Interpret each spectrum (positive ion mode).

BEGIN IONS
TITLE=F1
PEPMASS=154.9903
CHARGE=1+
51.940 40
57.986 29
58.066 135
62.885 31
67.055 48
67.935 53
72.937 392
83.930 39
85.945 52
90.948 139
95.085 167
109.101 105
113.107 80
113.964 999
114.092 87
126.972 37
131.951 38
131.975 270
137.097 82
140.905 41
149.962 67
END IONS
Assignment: Reads as iron adduct ion (FeC4H7N2O+). It comes off at 311 s.

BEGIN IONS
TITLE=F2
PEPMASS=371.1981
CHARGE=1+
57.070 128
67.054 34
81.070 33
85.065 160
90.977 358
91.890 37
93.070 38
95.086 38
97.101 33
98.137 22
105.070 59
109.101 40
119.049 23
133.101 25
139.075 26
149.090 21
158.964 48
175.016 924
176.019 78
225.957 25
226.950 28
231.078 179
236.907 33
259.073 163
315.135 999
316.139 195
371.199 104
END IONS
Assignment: Best ion formula, uncertain: C19H32O5P+. Another ion of the same compound would help confirm this. It comes off at 315 s.
Peak assignments: 57.070 = C4H9+ | 85.065 = C5H9O+ | 105.070 = C8H9+ | 109.101 = C8H13+ | 175.016 = C6H8O4P+ | 231.078 = C10H16O4P+ | 259.073 = C11H16O5P+ | 315.135 = C15H24O5P+ (C4H8 lost) | 371.199 = C19H32O5P+ precursor

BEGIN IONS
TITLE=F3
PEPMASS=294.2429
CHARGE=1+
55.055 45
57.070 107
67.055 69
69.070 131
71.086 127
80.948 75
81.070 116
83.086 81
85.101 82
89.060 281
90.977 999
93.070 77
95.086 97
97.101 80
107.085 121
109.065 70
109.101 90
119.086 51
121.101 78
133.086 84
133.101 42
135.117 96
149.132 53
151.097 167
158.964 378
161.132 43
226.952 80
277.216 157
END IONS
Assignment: The ion is C18H32NO2+. Much of the strong signal is not assigned to this ion. It comes off at 306 s.

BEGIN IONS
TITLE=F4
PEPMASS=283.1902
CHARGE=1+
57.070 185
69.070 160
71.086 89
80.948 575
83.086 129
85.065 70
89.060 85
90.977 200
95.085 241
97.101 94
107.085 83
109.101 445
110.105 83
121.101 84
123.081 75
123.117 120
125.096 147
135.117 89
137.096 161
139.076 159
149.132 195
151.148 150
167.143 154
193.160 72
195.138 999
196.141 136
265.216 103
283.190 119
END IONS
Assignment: Likely formula C16H26O4 ([M+H]+, ion C16H27O4+). It comes off at 311 s.
Peak assignments: 57.070 = C4H9+ | 69.070 = C5H9+ | 71.086 = C5H11+ | 83.086 = C6H11+ | 85.065 = C5H9O+ | 95.085 = C7H11+ | 97.101 = C7H13+ | 107.085 = C8H11+ | 109.101 = C8H13+ | 121.101 = C9H13+ | 123.081 = C8H11O+ | 123.117 = C9H15+ | 125.096 = C8H13O+ | 135.117 = C10H15+ | 137.096 = C9H13O+ | 139.076 = C8H11O2+ | 149.132 = C11H17+ | 151.148 = C11H19+ | 167.143 = C11H19O+ | 193.160 = C13H21O+ (C3H6O3 lost) | 195.138 = C12H19O2+ (C4H8O2 lost) | 283.190 = C16H27O4+ precursor

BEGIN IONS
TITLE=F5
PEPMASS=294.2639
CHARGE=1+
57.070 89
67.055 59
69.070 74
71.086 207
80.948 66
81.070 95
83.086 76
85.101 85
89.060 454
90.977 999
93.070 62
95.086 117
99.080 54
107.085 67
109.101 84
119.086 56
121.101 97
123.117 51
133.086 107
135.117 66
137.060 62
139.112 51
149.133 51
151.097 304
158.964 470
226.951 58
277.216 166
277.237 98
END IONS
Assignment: Likely formula C15H32O4 ([M+NH4]+, ion C15H36NO4+). Much of the strong signal is not assigned to this ion. It comes off at 304 s.

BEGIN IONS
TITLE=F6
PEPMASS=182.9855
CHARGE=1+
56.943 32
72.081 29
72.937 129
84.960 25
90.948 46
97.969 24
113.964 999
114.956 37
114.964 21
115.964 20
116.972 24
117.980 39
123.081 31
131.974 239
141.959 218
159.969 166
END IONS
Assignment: Reads as inorganic or metal-containing ion. It comes off at 309 s.

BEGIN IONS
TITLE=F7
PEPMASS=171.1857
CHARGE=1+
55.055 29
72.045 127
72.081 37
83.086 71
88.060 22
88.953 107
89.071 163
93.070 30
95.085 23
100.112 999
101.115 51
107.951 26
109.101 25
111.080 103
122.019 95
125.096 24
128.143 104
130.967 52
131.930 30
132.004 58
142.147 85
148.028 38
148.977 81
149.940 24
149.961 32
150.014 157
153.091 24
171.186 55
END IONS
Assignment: Likely formula C10H22N2 ([M+H]+, ion C10H23N2+). It comes off at 307 s.
Peak assignments: 83.086 = C6H11+ (C4H12N2 lost) | 100.112 = C6H14N+ (C4H9N lost) | 128.143 = C8H18N+ (C2H5N lost) | 171.186 = C10H23N2+ precursor

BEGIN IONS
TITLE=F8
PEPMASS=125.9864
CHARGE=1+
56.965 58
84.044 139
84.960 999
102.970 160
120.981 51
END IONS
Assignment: Reads as calcium adduct ion (CaC3H4NO2+). It comes off at 312 s.

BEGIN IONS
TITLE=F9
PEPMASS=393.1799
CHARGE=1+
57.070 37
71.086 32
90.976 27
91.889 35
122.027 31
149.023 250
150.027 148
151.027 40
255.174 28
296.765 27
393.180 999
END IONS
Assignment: Best ion formula, uncertain: C19H31NaO5P+. Another ion of the same compound would help confirm this. It comes off at 315 s.

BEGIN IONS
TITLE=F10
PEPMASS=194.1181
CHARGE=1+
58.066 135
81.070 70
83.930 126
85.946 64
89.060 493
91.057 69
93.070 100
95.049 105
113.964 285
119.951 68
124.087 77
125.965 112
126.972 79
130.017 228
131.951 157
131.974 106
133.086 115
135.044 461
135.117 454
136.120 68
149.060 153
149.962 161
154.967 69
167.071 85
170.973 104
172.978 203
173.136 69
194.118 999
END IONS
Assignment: Best ion formula, uncertain: C11H16NO2+. A better scan would help confirm this. It comes off at 307 s.

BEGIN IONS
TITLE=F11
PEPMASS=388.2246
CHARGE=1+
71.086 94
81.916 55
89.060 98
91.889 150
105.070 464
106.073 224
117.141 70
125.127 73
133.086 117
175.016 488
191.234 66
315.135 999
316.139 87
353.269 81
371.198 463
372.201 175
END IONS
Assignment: Likely formula C19H31O5P ([M+NH4]+, ion C19H35NO5P+). It comes off at 316 s.
Peak assignments: 71.086 = C5H11+ | 105.070 = C8H9+ | 175.016 = C6H8O4P+ | 315.135 = C15H24O5P+ (C4H11N lost) | 371.198 = C19H32O5P+ (NH3 lost)

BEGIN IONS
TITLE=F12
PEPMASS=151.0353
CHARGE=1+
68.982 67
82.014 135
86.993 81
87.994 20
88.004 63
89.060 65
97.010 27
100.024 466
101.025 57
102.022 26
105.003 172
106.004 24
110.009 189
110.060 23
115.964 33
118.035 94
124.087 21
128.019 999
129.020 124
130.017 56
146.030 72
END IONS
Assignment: Reads as magnesium adduct ion (MgC5H7N2O2+). It comes off at 316 s.

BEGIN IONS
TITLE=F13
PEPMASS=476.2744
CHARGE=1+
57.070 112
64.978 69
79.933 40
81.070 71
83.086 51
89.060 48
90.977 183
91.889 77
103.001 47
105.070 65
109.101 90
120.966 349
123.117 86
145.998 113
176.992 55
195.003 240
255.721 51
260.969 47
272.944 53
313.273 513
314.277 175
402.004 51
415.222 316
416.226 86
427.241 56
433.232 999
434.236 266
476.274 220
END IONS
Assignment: Probably LPE 16:0, C21H44NO7P, as [M+Na]+. It comes off at 315 s.
Peak assignments: 57.070 = C4H9+ | 81.070 = C6H9+ | 83.086 = C6H11+ | 89.060 = C4H9O2+ | 105.070 = C8H9+ | 109.101 = C8H13+ | 123.117 = C9H15+ | 145.998 = C2H6NNaO3P+ | 176.992 = C3H7NaO5P+ | 195.003 = C3H9NaO6P+ | 313.273 = C19H37O3+ | 415.222 = C19H37NaO6P+ (C2H7NO lost) | 433.232 = C19H39NaO7P+ (C2H5N lost) | 476.274 = C21H44NNaO7P+ precursor

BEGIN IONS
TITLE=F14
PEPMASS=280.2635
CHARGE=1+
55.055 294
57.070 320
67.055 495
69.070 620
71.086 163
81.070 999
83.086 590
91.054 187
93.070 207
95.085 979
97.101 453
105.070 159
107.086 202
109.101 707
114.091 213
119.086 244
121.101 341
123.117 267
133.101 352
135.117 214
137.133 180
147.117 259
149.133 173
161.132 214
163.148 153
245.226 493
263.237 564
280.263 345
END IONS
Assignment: The ion is C18H34NO+. Likely class: Fatty Acyls. It comes off at 312 s.
Peak assignments: 55.055 = C4H7+ | 57.070 = C4H9+ | 67.055 = C5H7+ | 69.070 = C5H9+ | 71.086 = C5H11+ | 81.070 = C6H9+ | 83.086 = C6H11+ | 91.054 = C7H7+ | 93.070 = C7H9+ | 95.085 = C7H11+ | 97.101 = C7H13+ | 105.070 = C8H9+ | 107.086 = C8H11+ | 109.101 = C8H13+ | 114.091 = C6H12NO+ | 119.086 = C9H11+ | 121.101 = C9H13+ | 123.117 = C9H15+ | 133.101 = C10H13+ | 135.117 = C10H15+ | 137.133 = C10H17+ | 147.117 = C11H15+ | 149.133 = C11H17+ | 163.148 = C12H19+ | 245.226 = C18H29+ (H2O + NH3 lost) | 263.237 = C18H31O+ (NH3 lost) | 280.263 = C18H34NO+ precursor

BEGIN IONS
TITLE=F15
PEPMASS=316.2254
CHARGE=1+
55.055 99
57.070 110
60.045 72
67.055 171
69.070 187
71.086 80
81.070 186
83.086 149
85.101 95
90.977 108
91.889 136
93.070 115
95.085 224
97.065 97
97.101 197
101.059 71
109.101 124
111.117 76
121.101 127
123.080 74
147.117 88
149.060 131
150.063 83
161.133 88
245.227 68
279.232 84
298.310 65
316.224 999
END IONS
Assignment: Best ion formula, uncertain: C18H31NNaO2+. Another ion of the same compound would help confirm this. It comes off at 304 s.
Peak assignments: 55.055 = C4H7+ | 57.070 = C4H9+ | 60.045 = C2H6NO+ | 67.055 = C5H7+ | 69.070 = C5H9+ | 71.086 = C5H11+ | 81.070 = C6H9+ | 83.086 = C6H11+ | 85.101 = C6H13+ | 93.070 = C7H9+ | 95.085 = C7H11+ | 97.065 = C6H9O+ | 97.101 = C7H13+ | 101.059 = C5H9O2+ | 109.101 = C8H13+ | 111.117 = C8H15+ | 121.101 = C9H13+ | 123.080 = C8H11O+ | 147.117 = C11H15+ | 149.060 = C9H9O2+ | 161.133 = C12H17+ | 245.227 = C18H29+ (H2NNaO2 lost) | 279.232 = C18H31O2+ (NNa lost) | 316.224 = C18H31NNaO2+ precursor

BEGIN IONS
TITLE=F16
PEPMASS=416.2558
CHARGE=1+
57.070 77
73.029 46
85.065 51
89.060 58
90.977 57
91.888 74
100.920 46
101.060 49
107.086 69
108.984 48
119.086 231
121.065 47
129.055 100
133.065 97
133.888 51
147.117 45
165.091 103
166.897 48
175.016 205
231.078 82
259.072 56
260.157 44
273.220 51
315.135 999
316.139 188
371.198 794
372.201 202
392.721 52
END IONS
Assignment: Candidate ion formulas, none certain: C21H39NO5P+ (score 0.18, explains 72%). Precursor loses C2H7N to 371.198. Fragments with one fitting formula: 129.055 C6H9O3+, 119.086 C9H11+, 107.086 C8H11+, 89.060 C4H9O2+, 85.065 C5H9O+, 57.070 C4H9+. It comes off at 316 s.

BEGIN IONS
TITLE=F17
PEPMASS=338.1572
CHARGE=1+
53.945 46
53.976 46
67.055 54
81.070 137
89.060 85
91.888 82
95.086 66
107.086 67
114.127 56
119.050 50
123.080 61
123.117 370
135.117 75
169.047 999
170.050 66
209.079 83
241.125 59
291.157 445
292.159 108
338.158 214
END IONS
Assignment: Best ion formula, uncertain: C15H25NNaO6+. Another ion of the same compound would help confirm this. It comes off at 310 s.
Peak assignments: 67.055 = C5H7+ | 81.070 = C6H9+ | 89.060 = C4H9O2+ | 95.086 = C7H11+ | 107.086 = C8H11+ | 114.127 = C7H16N+ | 119.050 = C8H7O+ | 123.080 = C8H11O+ | 123.117 = C9H15+ | 135.117 = C10H15+ | 169.047 = C6H10NaO4+ | 209.079 = C9H14NaO4+ | 338.158 = C15H25NNaO6+ precursor

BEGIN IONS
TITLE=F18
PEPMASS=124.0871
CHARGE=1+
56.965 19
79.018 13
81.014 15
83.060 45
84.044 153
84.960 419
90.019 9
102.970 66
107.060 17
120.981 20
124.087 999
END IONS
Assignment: Best ion formula, uncertain: C6H10N3+. This spectrum alone may not be enough to confirm it. It comes off at 314 s.

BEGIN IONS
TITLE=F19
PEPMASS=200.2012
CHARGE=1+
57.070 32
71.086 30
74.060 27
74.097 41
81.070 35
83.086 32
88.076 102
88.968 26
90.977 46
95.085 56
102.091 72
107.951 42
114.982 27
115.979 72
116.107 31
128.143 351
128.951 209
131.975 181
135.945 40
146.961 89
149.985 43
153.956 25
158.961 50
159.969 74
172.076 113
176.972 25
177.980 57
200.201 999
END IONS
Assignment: Best ion formula, uncertain: C12H26NO+. It comes off at 308 s.

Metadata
Sample origin: Homo sapiens
Acquired on: Q Exactive
Study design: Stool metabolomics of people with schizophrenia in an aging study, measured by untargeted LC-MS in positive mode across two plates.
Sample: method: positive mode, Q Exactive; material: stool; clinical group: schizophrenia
Data set: Schizophrenia and aging study
